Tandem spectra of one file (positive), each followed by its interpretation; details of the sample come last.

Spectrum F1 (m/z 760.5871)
760.592,"1.000" (precursor)
261.224,"0.703" (C18H29O+)
117.094,"0.233"
743.580,"0.154"
175.130,"0.133"
758.530,"0.122"
173.159,"0.115"
184.077,"0.099" (C12H10NO+)
201.140,"0.089"
262.223,"0.089"
ID: Tentatively the lipid PC 34:1 (C42H82NO8P, [M+H]+). A better scan would help confirm this. Retention 523 s.

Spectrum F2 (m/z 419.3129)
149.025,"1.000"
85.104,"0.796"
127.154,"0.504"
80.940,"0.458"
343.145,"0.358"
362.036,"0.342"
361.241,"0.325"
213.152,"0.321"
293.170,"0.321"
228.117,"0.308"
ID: The ion is C26H43O4+. A better scan would help confirm this. Some main peaks are unassigned, so the spectrum may be mixed. Retention 526 s.

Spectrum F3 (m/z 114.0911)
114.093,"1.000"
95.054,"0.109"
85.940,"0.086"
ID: Tentative composition C6H12NO+. Possibly formed in the source. Retention 529 s.

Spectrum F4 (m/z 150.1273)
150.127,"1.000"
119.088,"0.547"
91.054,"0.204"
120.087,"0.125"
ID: Tentative composition C10H16N+. A better scan would help confirm this. Retention 532 s.

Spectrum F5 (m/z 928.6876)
227.201,"1.000" (C14H27O2+)
928.694,"0.695" (precursor)
228.208,"0.259"
563.376,"0.103"
157.091,"0.089"
926.679,"0.084"
383.330,"0.068" (C27H43O+)
821.606,"0.063"
243.164,"0.059"
231.170,"0.058"
ID: [M+NH4]+ of C48H94O15; probably CCCCCCCCCCCC(=O)OCCOCCOCCOCCOCCOCCOCCOCCOCCOCCOCCOCCOC(=O)CCCCCCCCCCC or a near isomer. A better scan would help confirm this. Retention 535 s.
Candidates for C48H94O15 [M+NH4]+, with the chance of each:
CCCCCCCCCCCC(=O)OCCOCCOCCOCCOCCOCCOCCOCCOCCOCCOCCOCCOC(=O)CCCCCCCCCCC, p=0.71
something else, p=0.29

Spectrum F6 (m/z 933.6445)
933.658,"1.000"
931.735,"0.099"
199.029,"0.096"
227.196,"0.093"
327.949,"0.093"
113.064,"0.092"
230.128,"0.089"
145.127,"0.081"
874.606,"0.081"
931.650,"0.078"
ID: Tentative composition C48H94NaO15+. This ion alone may not settle the call. Retention 536 s.

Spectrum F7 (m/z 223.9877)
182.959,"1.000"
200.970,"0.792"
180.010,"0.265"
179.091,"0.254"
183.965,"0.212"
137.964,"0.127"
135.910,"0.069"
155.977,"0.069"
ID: Reads as inorganic or metal-containing ion. A better scan would help confirm this. Retention 543 s.

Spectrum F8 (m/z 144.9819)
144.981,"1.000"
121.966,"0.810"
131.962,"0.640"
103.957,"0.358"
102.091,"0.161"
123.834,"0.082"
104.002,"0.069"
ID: Reads as inorganic or metal-containing ion. Retention 547 s.

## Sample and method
Organism or sample type: Homo sapiens
Instrument: maXis
Preparation in this study: Skin swab extracts analysed by LC-MS/MS on a maXis qTOF instrument.
Material: skin swab extract
Project: skin swabs
Tags: skin swabs, lesions
Repository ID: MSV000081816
